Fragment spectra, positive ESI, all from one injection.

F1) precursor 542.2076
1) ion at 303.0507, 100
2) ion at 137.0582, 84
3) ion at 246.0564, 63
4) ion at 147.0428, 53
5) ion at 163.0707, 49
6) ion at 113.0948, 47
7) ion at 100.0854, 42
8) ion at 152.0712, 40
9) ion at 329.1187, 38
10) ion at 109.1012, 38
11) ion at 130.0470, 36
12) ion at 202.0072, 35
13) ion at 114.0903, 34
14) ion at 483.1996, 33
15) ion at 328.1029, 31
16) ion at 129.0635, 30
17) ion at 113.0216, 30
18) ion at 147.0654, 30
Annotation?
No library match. Formula: undetermined. Fragments with one fitting formula: 152.0712 C8H10NO2+, 109.1012 C8H13+, 100.0854 C4H10N3+. Retention 283 s.

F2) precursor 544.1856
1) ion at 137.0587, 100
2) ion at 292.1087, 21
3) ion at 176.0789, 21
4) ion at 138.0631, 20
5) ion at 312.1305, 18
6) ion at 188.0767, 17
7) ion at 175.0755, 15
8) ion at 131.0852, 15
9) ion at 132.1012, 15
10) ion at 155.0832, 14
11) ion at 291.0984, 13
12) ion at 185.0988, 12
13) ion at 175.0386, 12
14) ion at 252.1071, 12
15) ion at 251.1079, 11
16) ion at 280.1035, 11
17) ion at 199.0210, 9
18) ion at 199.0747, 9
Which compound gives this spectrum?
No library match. Formula: undetermined. Fragments with one fitting formula: 131.0852 C10H11+. Retention 285 s.

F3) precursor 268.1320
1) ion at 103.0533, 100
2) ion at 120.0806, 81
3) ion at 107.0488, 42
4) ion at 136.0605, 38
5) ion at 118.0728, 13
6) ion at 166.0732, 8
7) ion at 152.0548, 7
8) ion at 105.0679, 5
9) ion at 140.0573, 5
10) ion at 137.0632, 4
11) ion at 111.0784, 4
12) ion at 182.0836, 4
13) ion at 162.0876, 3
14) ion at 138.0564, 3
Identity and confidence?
Ion formula probably C17H18NO2+. Estimated probability 0.53. Retention 285 s.
Peaks: 103.0533 C8H7+ (C9H11NO2 lost); 107.0488 C7H7O+ (C10H11NO lost); 120.0806 C8H10N+ (C9H8O2 lost)
Chance of each structure for C17H17NO2 [M+H]+: 3-phenyl-2-(1-phenylethenylamino)propanoic acid, C=C(NC(Cc1ccccc1)C(=O)O)c1ccccc1 0.17; other 0.83

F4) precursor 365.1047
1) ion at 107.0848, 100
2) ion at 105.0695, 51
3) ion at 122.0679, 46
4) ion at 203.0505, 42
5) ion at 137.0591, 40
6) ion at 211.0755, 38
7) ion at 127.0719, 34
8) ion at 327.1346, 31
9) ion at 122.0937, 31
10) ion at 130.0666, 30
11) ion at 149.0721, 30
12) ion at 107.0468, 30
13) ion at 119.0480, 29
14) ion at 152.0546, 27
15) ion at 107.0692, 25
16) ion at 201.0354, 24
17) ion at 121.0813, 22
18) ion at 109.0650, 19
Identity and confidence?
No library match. Formula: undetermined. Precursor loses C6H10O5 to 203.0505. Fragments with one fitting formula: 107.0692 C4H11O3+, 105.0695 C8H9+. Retention 288 s.

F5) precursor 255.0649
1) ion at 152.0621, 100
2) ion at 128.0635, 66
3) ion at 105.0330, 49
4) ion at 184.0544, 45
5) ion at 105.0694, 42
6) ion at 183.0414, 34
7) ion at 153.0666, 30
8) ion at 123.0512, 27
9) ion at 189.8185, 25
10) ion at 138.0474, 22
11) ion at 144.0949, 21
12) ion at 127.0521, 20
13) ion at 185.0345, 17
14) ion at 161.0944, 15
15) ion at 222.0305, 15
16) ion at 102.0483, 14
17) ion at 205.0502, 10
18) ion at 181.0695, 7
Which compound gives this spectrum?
C15H11O4+; most likely C15H10O4 as [M+H]+. No structure assigned. Retention 289 s.

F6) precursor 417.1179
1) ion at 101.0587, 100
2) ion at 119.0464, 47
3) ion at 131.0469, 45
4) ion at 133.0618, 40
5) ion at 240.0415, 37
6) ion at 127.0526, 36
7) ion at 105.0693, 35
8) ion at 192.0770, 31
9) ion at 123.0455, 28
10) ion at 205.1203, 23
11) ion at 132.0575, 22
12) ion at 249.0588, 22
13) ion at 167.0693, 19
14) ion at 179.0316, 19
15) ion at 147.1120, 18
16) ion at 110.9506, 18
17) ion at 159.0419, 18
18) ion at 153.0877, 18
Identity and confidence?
Ion formula probably C21H21O9+. Estimated probability 0.81. Retention 289 s.
Peaks: 101.0587 C5H9O2+; 105.0693 C8H9+; 127.0526 C10H7+; 167.0693 C9H11O3+; 205.1203 C13H17O2+; 249.0588 C9H13O8+ (C12H8O lost)

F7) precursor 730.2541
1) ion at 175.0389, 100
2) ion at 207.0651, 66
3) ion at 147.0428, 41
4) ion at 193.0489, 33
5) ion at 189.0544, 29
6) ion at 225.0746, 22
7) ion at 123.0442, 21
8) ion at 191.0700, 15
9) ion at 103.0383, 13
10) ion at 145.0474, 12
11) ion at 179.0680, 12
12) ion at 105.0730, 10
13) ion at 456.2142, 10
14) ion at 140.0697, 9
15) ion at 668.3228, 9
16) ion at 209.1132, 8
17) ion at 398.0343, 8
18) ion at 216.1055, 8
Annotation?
C32H44NO18+; most likely C32H40O18 as [M+NH4]+. No structure assigned. Estimated probability 0.89. Retention 289 s.
Peaks: 103.0383 C4H7O3+; 123.0442 C7H7O2+; 147.0428 C9H7O2+; 175.0389 C10H7O3+; 189.0544 C11H9O3+; 191.0700 C11H11O3+; 193.0489 C10H9O4+; 207.0651 C11H11O4+; 225.0746 C11H13O5+; 398.0343 C15H12NO12+; 456.2142 C29H30NO4+

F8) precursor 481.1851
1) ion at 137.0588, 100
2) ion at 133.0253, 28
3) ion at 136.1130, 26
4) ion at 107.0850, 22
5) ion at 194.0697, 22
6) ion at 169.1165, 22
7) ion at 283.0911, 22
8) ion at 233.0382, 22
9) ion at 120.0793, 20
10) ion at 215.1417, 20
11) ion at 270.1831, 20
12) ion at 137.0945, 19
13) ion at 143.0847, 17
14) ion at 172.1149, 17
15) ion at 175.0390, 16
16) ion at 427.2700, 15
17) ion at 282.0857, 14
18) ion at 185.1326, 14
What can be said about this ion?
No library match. Formula: undetermined. Fragments with one fitting formula: 136.1130 C9H14N+, 107.0850 C8H11+. Retention 289 s.

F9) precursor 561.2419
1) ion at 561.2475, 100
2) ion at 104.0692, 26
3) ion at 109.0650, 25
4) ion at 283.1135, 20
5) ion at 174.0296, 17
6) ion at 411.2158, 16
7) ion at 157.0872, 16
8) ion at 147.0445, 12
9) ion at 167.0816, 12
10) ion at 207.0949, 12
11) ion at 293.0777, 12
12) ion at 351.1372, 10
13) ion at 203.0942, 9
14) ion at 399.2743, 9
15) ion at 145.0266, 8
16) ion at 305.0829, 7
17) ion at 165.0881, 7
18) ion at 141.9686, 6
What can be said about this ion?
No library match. Formula: undetermined. Fragments with one fitting formula: 104.0692 C4H10NO2+. Retention 290 s.

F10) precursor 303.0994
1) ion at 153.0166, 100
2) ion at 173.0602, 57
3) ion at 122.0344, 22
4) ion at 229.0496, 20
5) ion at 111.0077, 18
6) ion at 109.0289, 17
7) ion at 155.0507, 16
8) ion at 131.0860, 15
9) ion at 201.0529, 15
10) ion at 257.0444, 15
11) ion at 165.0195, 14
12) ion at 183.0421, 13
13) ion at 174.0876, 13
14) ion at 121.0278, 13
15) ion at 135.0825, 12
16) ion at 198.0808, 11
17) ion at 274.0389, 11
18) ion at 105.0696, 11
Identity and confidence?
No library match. Formula: undetermined. Fragments with one fitting formula: 131.0860 C10H11+, 111.0077 C5H3O3+, 109.0289 C6H5O2+, 105.0696 C8H9+. Retention 292 s.

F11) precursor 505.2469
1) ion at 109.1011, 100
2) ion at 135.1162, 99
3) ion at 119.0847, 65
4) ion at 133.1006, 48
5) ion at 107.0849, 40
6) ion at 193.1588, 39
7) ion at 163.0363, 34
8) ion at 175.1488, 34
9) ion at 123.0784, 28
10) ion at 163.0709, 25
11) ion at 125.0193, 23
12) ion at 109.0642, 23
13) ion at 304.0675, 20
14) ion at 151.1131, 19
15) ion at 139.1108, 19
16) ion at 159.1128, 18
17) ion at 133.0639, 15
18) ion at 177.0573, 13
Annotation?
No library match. Formula: undetermined. Fragments with one fitting formula: 135.1162 C10H15+, 109.1011 C8H13+. Retention 293 s.

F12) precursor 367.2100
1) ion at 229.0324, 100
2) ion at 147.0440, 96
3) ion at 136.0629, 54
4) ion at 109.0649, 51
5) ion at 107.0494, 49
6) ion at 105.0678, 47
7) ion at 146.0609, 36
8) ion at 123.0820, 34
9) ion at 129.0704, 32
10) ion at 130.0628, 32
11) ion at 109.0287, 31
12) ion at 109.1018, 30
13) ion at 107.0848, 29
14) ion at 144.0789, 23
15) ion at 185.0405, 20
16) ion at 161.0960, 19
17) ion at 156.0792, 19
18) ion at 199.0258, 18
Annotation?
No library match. Formula: undetermined. Fragments with one fitting formula: 129.0704 C10H9+, 109.1018 C8H13+. Retention 295 s.

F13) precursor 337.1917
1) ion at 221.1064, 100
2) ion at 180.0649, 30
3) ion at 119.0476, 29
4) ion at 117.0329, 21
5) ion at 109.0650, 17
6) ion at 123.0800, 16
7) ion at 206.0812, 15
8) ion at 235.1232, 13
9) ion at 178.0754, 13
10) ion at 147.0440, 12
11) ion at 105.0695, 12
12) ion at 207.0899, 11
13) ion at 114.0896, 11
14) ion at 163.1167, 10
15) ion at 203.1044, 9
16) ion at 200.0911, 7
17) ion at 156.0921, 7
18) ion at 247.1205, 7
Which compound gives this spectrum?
Ion formula probably C21H25N2O2+. Estimated probability 0.68. Retention 296 s.
Peaks: 105.0695 C8H9+; 109.0650 C7H9O+; 114.0896 C6H12NO+; 117.0329 C8H5O+; 119.0476 C8H7O+; 123.0800 C8H11O+; 147.0440 C9H7O2+ (C12H18N2 lost); 203.1044 C13H15O2+ (C8H10N2 lost); 207.0899 C14H11N2+ (C7H14O2 lost); 221.1064 C15H13N2+ (C6H12O2 lost); 235.1232 C16H15N2+ (C5H10O2 lost); 247.1205 C17H15N2+ (C4H10O2 lost)

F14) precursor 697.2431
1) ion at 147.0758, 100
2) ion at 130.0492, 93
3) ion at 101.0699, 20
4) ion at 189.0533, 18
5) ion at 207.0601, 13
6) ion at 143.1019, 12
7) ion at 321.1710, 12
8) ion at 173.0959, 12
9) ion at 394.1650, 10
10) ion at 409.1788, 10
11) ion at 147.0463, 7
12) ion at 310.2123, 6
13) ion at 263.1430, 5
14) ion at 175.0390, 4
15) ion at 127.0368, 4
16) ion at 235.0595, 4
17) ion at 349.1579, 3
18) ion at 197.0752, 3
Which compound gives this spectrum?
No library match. Formula: undetermined. Fragments with one fitting formula: 130.0492 C5H8NO3+, 101.0699 C4H9N2O+. Retention 298 s.

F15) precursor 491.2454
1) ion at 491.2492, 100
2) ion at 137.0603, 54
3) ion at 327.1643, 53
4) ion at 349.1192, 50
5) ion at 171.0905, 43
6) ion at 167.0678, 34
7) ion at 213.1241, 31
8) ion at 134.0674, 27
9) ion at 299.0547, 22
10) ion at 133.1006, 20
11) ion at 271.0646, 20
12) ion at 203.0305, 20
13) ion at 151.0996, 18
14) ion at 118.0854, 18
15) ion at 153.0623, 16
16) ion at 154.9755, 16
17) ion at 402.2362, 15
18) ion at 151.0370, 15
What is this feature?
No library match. Formula: undetermined. Fragments with one fitting formula: 118.0854 C5H12NO2+. Retention 299 s.

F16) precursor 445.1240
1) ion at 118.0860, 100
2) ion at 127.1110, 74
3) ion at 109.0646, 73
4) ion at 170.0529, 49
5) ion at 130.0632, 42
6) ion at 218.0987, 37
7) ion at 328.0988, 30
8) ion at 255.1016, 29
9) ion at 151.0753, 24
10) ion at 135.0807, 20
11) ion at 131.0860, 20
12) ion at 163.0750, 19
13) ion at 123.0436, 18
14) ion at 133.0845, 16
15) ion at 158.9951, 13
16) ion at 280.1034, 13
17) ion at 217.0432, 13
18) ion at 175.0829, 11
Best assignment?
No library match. Formula: undetermined. Fragments with one fitting formula: 131.0860 C10H11+, 118.0860 C5H12NO2+. Retention 300 s.

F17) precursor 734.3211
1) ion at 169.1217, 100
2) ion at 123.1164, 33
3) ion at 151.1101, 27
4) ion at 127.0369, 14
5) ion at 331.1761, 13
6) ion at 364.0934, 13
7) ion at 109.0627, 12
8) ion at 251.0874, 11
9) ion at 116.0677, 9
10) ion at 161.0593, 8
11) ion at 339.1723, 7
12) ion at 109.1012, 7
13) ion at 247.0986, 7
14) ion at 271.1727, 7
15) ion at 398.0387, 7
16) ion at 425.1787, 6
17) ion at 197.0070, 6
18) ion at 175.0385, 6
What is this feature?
Ion formula probably C33H52NO17+. Estimated probability 0.66. Retention 301 s.
Peaks: 109.1012 C8H13+; 123.1164 C9H15+; 151.1101 C10H15O+; 161.0593 C10H9O2+; 169.1217 C10H17O2+; 175.0385 C10H7O3+; 197.0070 C8H5O6+; 339.1723 C25H23O+; 364.0934 C24H14NO3+; 398.0387 C8H16NO17+; 425.1787 C21H29O9+

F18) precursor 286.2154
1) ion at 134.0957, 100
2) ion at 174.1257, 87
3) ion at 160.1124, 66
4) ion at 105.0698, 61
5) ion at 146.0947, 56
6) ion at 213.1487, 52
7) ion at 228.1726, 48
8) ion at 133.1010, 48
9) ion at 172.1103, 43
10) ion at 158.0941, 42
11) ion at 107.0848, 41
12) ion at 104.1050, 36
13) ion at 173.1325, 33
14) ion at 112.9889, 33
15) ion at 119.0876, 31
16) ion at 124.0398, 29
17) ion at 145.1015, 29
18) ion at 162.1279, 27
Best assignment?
Ion formula probably C19H28NO+. Estimated probability 0.54. Retention 302 s.
Peaks: 105.0698 C8H9+ (C11H19NO lost); 107.0848 C8H11+ (C11H17NO lost); 134.0957 C9H12N+ (C10H16O lost); 145.1015 C11H13+ (C8H15NO lost); 146.0947 C10H12N+ (C9H16O lost); 160.1124 C11H14N+ (C8H14O lost); 162.1279 C11H16N+ (C8H12O lost); 172.1103 C12H14N+ (C7H14O lost); 173.1325 C13H17+ (C6H11NO lost); 174.1257 C12H16N+ (C7H12O lost); 228.1726 C16H22N+ (C3H6O lost)
Chance of each structure for C19H27NO [M+H]+: CC1=CCC2CC1C(c1ccc(N(C)C)cc1)OC2(C)C 0.15; CC1=CC(C)C2COC(c3ccc(N(C)C)cc3)C1C2C 0.05; other 0.80

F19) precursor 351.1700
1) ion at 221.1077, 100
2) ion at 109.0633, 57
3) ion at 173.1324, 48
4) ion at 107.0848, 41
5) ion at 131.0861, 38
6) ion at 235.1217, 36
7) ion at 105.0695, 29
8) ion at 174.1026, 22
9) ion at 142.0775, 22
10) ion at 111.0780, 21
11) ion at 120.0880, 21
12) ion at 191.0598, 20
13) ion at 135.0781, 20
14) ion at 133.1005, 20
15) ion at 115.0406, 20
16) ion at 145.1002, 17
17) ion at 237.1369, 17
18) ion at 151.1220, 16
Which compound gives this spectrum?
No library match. Tentative formulas, best first: C21H23N2O3+ (score 0.89, explains 91%). If right, neutral C21H22N2O3, [M+H]+. Assuming C21H23N2O3+: peaks explained: 237.1369 C16H17N2+, 235.1217 C16H15N2+, 221.1077 C15H13N2+, 191.0598 C13H7N2+, 173.1324 C13H17+, 151.1220 C9H15N2+, 145.1002 C11H13+, 131.0861 C10H11+, 109.0633 C7H9O+, 107.0848 C8H11+, 105.0695 C8H9+. Retention 303 s.

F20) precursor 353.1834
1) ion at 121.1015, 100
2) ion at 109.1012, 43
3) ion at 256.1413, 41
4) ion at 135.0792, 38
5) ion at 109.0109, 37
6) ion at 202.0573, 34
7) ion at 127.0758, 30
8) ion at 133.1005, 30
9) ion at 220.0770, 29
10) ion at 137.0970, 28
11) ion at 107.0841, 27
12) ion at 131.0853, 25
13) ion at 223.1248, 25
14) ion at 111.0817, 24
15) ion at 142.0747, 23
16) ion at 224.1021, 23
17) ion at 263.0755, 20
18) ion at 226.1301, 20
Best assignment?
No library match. Formula: undetermined. Fragments with one fitting formula: 137.0970 C9H13O+, 131.0853 C10H11+, 127.0758 C7H11O2+, 109.1012 C8H13+. Retention 303 s.

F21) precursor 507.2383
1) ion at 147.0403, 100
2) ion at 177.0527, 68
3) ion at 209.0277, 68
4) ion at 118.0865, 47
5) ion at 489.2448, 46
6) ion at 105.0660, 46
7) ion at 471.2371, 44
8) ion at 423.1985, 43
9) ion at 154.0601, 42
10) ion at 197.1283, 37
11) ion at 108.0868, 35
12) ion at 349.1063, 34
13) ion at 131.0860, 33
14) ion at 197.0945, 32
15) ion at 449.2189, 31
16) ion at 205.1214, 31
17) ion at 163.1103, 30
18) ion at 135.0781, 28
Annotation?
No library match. Formula: undetermined. Fragments with one fitting formula: 131.0860 C10H11+, 118.0865 C5H12NO2+. Retention 307 s.

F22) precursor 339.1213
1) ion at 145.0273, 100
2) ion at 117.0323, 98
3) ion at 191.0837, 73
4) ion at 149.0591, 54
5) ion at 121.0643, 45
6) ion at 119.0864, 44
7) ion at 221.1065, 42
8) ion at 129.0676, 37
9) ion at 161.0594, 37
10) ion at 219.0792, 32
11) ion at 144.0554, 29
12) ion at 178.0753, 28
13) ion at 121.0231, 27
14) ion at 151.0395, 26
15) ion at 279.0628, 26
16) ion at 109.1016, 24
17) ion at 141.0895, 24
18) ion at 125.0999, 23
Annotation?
Ion formula probably C20H19O5+. Estimated probability 0.58. Retention 308 s.
Peaks: 109.1016 C8H13+; 117.0323 C8H5O+; 119.0864 C9H11+; 121.0643 C8H9O+; 141.0895 C8H13O2+ (C12H6O3 lost); 145.0273 C9H5O2+ (C11H14O3 lost); 149.0591 C9H9O2+ (C11H10O3 lost); 151.0395 C8H7O3+ (C12H12O2 lost); 161.0594 C10H9O2+ (C10H10O3 lost); 191.0837 C15H11+ (C5H8O5 lost); 219.0792 C16H11O+ (C4H8O4 lost); 279.0628 C17H11O4+ (C3H8O lost)

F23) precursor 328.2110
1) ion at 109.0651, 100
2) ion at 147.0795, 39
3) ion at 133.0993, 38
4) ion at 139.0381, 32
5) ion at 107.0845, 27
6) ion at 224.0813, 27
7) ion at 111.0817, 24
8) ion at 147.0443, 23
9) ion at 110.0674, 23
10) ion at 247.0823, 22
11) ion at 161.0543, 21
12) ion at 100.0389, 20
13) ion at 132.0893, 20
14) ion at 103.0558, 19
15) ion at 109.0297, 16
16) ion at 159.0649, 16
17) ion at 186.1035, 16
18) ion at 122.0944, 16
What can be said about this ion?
Ion formula probably C17H30NO5+. Estimated probability 0.66. Retention 308 s.
Peaks: 100.0389 C4H6NO2+; 107.0845 C8H11+; 109.0651 C7H9O+; 139.0381 C7H7O3+ (C10H23NO2 lost); 147.0443 C9H7O2+ (C8H23NO3 lost); 147.0795 C10H11O+ (C7H19NO4 lost); 159.0649 C7H11O4+ (C10H19NO lost)

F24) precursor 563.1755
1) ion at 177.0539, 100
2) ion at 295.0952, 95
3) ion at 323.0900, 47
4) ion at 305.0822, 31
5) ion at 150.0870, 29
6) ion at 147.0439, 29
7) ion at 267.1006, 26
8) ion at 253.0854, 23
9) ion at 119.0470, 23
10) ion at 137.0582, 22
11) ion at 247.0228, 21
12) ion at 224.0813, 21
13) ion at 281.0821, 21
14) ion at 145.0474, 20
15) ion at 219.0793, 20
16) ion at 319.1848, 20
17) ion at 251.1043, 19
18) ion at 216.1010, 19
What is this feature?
Ion formula probably C27H31O13+. Estimated probability 0.81. Retention 309 s.
Peaks: 137.0582 C8H9O2+; 147.0439 C9H7O2+; 177.0539 C10H9O3+; 219.0793 C16H11O+; 247.0228 C12H7O6+; 251.1043 C17H15O2+; 253.0854 C16H13O3+; 267.1006 C17H15O3+; 281.0821 C17H13O4+; 295.0952 C18H15O4+; 305.0822 C19H13O4+; 323.0900 C19H15O5+

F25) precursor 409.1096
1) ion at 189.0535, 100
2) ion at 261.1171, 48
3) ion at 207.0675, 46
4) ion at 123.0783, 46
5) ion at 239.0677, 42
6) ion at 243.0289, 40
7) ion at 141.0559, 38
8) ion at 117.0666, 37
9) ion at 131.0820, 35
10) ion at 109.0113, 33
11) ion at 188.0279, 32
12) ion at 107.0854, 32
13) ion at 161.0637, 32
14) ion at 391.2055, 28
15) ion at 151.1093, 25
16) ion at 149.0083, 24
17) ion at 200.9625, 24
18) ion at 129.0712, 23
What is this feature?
Ion formula probably C17H22NaO10+. Another ion of the same compound would help confirm this. Estimated probability 0.87. Retention 314 s.
Peaks: 107.0854 C8H11+; 123.0783 C6H12NaO+; 149.0083 C4H5O6+; 151.1093 C8H16NaO+; 189.0535 C11H9O3+; 200.9625 C4H2NaO8+

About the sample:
Source: Oldenlandia diffusa
Mass spectrometer: 6545 Q-TOF LC/MS
Preparation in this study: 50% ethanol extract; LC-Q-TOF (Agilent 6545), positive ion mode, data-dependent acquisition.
This injection: extract: 50% ethanol; material: herbal medicine (traditional Chinese medicine) extract
Data set: TCM BHSSC 50% EtOH extract Positive ion data
Keywords: TCM, 50% EtOH extract
Accession: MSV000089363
